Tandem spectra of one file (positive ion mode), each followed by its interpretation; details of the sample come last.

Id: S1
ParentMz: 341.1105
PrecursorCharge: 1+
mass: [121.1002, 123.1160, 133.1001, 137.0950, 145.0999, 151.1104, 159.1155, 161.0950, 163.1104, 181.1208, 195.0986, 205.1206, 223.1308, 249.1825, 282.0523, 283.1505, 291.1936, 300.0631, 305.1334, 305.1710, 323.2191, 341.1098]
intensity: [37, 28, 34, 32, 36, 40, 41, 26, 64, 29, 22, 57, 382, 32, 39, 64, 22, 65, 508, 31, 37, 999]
assignment: ["C9H13+", "C9H15+", "C10H13+", "C9H13O+", "C11H13+", "C10H15O+", "C12H15+", "C11H13O+", "C11H15O+", "C11H17O2+", null, "C13H17O2+", "C13H19O3+", null, null, null, null, null, "C15H22NaO5+ loss of HCl", null, null, "C15H23ClNaO5+ (precursor)"]
-> Likely formula C15H23ClO5 ([M+Na]+, ion C15H23ClNaO5+). Another ion of the same compound would help confirm this. Confidence 0.73. Eluted at 454 s.

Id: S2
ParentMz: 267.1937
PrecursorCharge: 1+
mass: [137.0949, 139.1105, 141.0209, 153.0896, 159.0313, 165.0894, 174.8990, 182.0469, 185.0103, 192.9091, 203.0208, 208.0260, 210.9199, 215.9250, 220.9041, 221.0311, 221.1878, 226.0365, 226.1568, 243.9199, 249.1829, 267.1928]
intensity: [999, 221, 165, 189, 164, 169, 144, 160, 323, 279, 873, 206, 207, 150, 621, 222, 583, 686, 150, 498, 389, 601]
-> Likely formula C16H26O3 ([M+H]+, ion C16H27O3+). Some main peaks are unassigned, so the spectrum may be mixed. Eluted at 419 s.

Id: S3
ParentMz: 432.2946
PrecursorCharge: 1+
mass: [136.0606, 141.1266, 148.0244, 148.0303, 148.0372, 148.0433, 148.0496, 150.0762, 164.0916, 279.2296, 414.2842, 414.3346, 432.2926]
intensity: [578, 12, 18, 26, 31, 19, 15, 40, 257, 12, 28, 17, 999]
assignment: ["C5H6N5+", null, null, null, null, null, null, "C6H8N5+", "C7H10N5+", null, null, null, "C23H38N5O3+ (precursor)"]
-> Likely formula C23H37N5O3 ([M+H]+, ion C23H38N5O3+). Confidence 0.85. Eluted at 458 s.
Structure candidates for C23H37N5O3 [M+H]+, most likely first: 14% O=C(O)CCCCCCCCCCCCCCCCC(=O)Nc1ncnc2nc[nH]c12 (in silico); 11% 10-(6-aminopurin-9-yl)-8-oxooctadecanoic acid, CCCCCCCCC(CC(=O)CCCCCCC(=O)O)n1cnc2c(N)ncnc21; 7% 9-(6-aminopurin-9-yl)-8-oxooctadecanoic acid, CCCCCCCCCC(C(=O)CCCCCCC(=O)O)n1cnc2c(N)ncnc21; 68% not listed

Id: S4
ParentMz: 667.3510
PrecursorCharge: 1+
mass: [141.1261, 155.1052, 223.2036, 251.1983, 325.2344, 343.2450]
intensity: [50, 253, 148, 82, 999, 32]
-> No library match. Candidate ion formulas, none certain: C31H55O15+ (100% of fragment height). Low-mass fragments fit 155.1052 C9H15O2+. Eluted at 441 s.

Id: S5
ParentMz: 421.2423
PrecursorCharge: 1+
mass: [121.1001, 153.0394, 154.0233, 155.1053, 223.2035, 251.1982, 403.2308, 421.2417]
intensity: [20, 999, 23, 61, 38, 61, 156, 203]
assignment: [null, "C5H5N4O2+", null, "C9H15O2+", null, "C16H27O2+", "C21H31N4O4+ loss of H2O", "C21H33N4O5+ (precursor)"]
-> Likely formula C21H32N4O5 ([M+H]+, ion C21H33N4O5+). Confidence 0.86. Eluted at 425 s.

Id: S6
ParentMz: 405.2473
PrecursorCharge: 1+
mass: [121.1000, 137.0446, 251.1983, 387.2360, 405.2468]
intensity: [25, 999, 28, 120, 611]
assignment: [null, "C5H5N4O+", null, "C21H31N4O3+ loss of H2O", "C21H33N4O4+ (precursor)"]
-> Likely formula C21H32N4O4 ([M+H]+, ion C21H33N4O4+). Confidence 0.81. Eluted at 435 s.
Structure candidates for C21H32N4O4 [M+H]+, most likely first: 7% O=C(O)CCCCCCCCCCCCCCC(=O)n1cnc2c(=O)[nH]cnc21 (in silico); 3% CCCCCCC(C(=O)CCCCCCCC(=O)O)n1cnc2c(=O)[nH]cnc21 (in silico); 90% not listed

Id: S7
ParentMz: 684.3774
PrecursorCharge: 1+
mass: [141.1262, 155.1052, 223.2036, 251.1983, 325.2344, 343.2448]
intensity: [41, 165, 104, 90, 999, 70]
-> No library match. No confident formula. Low-mass fragments fit 155.1052 C9H15O2+. Eluted at 442 s.

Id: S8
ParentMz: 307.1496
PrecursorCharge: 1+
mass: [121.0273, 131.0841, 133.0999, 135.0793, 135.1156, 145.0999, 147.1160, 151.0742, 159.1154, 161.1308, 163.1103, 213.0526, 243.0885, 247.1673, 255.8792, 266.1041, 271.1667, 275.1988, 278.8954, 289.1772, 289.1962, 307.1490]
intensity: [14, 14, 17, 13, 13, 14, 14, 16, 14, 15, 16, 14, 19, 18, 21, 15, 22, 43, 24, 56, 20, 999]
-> Composition C15H24NaO5+; not identified further. Another ion of the same compound would help confirm this. Eluted at 458 s.

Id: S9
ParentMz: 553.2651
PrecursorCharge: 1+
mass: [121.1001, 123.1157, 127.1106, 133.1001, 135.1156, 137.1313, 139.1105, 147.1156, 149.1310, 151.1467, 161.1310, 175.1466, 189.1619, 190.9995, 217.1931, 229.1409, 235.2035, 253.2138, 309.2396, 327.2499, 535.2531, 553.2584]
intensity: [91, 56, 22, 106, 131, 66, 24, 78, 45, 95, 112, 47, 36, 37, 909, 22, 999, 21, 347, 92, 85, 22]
assignment: ["C9H13+", "C9H15+", null, "C10H13+", "C10H15+", "C10H17+", null, "C11H15+", "C11H17+", "C11H19+", "C12H17+", "C13H19+", null, null, "C16H25+", null, "C16H27O+", null, "C19H33O3+", "C19H35O4+", "C25H43O10S+ loss of H2O", "C25H45O11S+ (precursor)"]
-> Best ion formula, uncertain: C25H45O11S+. Confidence 0.59. Eluted at 444 s.

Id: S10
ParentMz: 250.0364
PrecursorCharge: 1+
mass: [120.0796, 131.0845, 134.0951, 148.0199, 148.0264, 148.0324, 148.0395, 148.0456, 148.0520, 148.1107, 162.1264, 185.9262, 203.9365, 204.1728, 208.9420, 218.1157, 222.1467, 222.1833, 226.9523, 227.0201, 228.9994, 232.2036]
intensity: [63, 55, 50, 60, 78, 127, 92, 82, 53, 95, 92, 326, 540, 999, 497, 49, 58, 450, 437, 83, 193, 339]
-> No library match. No confident formula. Eluted at 439 s.

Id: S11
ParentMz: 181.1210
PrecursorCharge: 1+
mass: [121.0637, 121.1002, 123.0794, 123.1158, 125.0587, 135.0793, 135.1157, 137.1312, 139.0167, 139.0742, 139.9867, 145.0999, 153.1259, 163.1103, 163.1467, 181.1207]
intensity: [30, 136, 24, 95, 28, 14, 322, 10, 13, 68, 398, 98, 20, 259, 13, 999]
assignment: ["C8H9O+ loss of C3H8O", "C9H13+ loss of C2H4O2", "C8H11O+ loss of C3H6O", "C9H15+ loss of C2H2O2", "C7H9O2+ loss of C4H8", null, "C10H15+ loss of CH2O2", null, null, "C8H11O2+ loss of C3H6", null, "C11H13+ loss of 2 H2O", "C10H17O+ loss of CO", "C11H15O+ loss of H2O", null, "C11H17O2+ (precursor)"]
-> Composition C11H17O2+; not identified further. Confidence 1.00. Eluted at 449 s.

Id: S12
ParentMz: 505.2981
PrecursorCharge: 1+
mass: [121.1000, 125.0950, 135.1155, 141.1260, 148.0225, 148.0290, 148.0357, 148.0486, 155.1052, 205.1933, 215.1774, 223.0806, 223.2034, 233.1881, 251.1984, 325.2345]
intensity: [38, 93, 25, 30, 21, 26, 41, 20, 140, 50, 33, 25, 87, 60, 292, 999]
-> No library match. Candidate ion formulas, none certain: C25H45O10+ (85% of fragment height); C26H41N4O6+ (91% of fragment height). Losses from the precursor: C6H12O6 to 325.2345. Low-mass fragments fit 155.1052 C9H15O2+, 125.0950 C8H13O+. Eluted at 442 s.

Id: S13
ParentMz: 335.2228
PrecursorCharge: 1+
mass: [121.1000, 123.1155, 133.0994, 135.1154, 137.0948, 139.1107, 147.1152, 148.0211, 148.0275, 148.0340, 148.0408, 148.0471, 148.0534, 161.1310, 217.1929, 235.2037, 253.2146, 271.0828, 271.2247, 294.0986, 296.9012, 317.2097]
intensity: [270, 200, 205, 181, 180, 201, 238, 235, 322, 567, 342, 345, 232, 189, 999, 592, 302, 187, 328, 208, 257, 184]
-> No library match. No confident formula. Low-mass fragments fit 161.1310 C12H17+, 147.1152 C11H15+, 135.1154 C10H15+, 123.1155 C9H15+, 121.1000 C9H13+. Eluted at 447 s.

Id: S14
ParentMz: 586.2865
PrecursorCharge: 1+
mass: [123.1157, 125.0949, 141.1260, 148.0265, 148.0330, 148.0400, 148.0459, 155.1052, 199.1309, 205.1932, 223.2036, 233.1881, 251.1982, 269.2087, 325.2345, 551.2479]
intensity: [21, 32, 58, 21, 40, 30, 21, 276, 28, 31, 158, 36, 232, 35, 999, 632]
assignment: [null, null, "C9H17O+", null, null, null, null, "C9H15O2+", null, null, "C15H27O+", null, "C16H27O2+", null, "C19H33O4+", "C25H43O11S+ loss of H2O + NH3"]
-> Best ion formula, uncertain: C25H48NO12S+. Confidence 0.53. Eluted at 462 s.

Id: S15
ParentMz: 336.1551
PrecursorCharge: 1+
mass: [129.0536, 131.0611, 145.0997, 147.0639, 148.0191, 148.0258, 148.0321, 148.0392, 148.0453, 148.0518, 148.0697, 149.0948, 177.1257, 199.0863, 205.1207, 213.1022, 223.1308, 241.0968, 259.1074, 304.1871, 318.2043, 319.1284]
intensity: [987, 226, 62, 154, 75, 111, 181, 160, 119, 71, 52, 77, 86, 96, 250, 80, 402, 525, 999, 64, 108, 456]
assignment: ["C6H9O3+", "C7H12Cl+", "C11H13+", "C6H11O4+", null, null, null, null, null, null, null, "C10H13O+", "C12H17O+", "C11H16ClO+", "C13H17O2+", "C12H18ClO+", "C13H19O3+", "C13H18ClO2+ loss of C2H9NO3", "C13H20ClO3+ loss of C2H7NO2", null, null, "C15H24ClO5+ loss of NH3"]
-> Likely formula C15H23ClO5 ([M+NH4]+, ion C15H27ClNO5+). Confidence 0.74. Eluted at 454 s.

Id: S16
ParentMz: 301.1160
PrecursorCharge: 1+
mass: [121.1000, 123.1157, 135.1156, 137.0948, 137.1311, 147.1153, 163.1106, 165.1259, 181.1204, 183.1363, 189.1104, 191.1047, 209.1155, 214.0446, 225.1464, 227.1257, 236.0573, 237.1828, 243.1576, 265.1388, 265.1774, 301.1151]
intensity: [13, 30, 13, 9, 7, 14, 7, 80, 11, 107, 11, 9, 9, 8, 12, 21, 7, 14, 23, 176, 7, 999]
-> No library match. No confident formula. Losses from the precursor: HCl to 265.1388. Low-mass fragments fit 165.1259 C11H17O+, 147.1153 C11H15+, 137.0948 C9H13O+, 135.1156 C10H15+, 123.1157 C9H15+, 121.1000 C9H13+. Eluted at 417 s.

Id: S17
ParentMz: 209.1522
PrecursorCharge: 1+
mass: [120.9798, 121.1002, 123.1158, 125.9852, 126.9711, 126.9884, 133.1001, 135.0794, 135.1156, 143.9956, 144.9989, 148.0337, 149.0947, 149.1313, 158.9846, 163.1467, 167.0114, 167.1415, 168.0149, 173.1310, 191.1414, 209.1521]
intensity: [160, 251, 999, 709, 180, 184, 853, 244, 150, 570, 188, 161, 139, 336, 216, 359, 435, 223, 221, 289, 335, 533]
assignment: [null, "C9H13+ loss of C4H8O2", "C9H15+ loss of C4H6O2", null, null, null, "C10H13+ loss of C3H8O2", "C9H11O+ loss of C4H10O", "C10H15+ loss of C3H6O2", null, null, null, "C10H13O+ loss of C3H8O", "C11H17+ loss of C2H4O2", null, "C12H19+ loss of CH2O2", null, "C11H19O+ loss of C2H2O", null, "C13H17+ loss of 2 H2O", "C13H19O+ loss of H2O", "C13H21O2+ (precursor)"]
-> Likely formula C13H20O2 ([M+H]+, ion C13H21O2+). Confidence 0.77. Eluted at 433 s.

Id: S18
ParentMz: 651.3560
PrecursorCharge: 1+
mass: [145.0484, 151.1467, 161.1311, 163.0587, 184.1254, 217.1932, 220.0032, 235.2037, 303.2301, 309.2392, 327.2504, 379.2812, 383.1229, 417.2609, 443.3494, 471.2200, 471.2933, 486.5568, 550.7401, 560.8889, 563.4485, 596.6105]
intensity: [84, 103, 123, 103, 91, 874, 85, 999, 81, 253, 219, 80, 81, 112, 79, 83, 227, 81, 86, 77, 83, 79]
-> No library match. Candidate ion formulas, none certain: C32H51N4O10+ (82% of fragment height). Losses from the precursor: C6H12O6 to 471.2933. Low-mass fragments fit 163.0587 C6H11O5+, 161.1311 C12H17+, 151.1467 C11H19+, 145.0484 C6H9O4+. Eluted at 428 s.

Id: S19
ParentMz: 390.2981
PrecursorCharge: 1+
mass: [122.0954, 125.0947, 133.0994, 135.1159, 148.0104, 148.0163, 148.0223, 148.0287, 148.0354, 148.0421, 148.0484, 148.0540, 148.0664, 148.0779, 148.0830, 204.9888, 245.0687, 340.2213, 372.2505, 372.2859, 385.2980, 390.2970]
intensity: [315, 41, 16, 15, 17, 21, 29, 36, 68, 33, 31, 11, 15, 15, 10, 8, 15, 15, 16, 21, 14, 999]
assignment: ["C8H12N+", "C8H13O+", "C10H13+", "C10H15+", null, null, null, null, null, null, null, null, null, null, null, null, null, null, null, "C24H38NO2+ loss of H2O", null, "C24H40NO3+ (precursor)"]
-> Likely formula C24H39NO3 ([M+H]+, ion C24H40NO3+). Confidence 0.76. Eluted at 422 s.
Structure candidates for C24H39NO3 [M+H]+, most likely first: 10% O=C(O)CCCCCCCCCCCCCCC(=O)NCCc1ccccc1 (in silico); 90% not listed

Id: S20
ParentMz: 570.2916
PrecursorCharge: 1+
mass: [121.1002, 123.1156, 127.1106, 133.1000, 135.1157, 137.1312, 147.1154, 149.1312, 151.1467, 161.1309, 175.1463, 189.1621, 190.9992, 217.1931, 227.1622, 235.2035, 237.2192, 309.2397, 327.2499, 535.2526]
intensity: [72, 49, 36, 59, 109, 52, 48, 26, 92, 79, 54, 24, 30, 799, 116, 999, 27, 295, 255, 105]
assignment: ["C9H13+", "C9H15+", null, "C10H13+", "C10H15+", "C10H17+", "C11H15+", null, "C11H19+", "C12H17+", "C13H19+", null, null, "C16H25+", "C13H23O3+", "C16H27O+", null, "C19H33O3+", "C19H35O4+", "C25H43O10S+ loss of H2O + NH3"]
-> Likely formula C25H44O11S ([M+NH4]+, ion C25H48NO11S+). Confidence 0.80. Eluted at 444 s.

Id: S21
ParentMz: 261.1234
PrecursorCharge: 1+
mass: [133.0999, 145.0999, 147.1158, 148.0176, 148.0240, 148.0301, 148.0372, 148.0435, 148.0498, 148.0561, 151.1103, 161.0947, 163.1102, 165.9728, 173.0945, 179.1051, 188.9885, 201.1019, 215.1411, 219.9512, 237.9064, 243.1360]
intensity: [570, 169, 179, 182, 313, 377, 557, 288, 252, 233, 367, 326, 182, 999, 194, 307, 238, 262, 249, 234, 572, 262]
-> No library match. No confident formula. Losses from the precursor: C2H4O2 to 201.1019. Low-mass fragments fit 163.1102 C11H15O+, 151.1103 C10H15O+, 147.1158 C11H15+, 145.0999 C11H13+, 133.0999 C10H13+. Eluted at 424 s.

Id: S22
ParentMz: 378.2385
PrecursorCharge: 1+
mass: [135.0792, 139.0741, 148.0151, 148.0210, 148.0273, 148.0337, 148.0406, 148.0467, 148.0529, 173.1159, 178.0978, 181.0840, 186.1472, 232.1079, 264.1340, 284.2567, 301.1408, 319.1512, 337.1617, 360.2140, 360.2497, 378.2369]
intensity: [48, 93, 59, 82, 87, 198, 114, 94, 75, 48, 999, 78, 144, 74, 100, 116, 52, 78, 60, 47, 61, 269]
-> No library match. Candidate ion formulas, none certain: C18H37NO5P+ (60% of fragment height). Low-mass fragments fit 139.0741 C8H11O2+. Eluted at 432 s.

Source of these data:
Listed for the study as a whole: Synechococcus, environmental samples
Instrument: Orbitrap Fusion
Preparation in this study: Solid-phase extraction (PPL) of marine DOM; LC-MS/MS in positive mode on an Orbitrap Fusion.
Method: positive mode MS2, Orbitrap Fusion
Material: algal extract
Project: DOM Interlab-LCMS 2021 - lab20
MassIVE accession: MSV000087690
